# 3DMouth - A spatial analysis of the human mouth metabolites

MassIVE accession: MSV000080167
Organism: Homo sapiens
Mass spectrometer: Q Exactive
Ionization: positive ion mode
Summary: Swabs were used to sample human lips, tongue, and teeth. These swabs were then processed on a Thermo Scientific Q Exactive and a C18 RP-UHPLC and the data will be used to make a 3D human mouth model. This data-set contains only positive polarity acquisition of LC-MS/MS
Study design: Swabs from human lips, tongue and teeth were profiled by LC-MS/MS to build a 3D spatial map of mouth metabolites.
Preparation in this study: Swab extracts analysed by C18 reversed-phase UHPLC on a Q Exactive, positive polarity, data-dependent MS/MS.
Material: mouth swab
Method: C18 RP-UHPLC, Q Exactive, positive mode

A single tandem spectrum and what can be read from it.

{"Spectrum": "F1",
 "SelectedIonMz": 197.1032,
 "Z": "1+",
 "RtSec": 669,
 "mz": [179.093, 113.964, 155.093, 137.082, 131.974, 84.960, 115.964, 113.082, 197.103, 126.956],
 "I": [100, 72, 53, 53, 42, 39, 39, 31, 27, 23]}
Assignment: Ion C8H13N4O2+, likely [M+H]+ of C8H12N4O2; structure open. Some main peaks are unassigned, so the spectrum may be mixed.
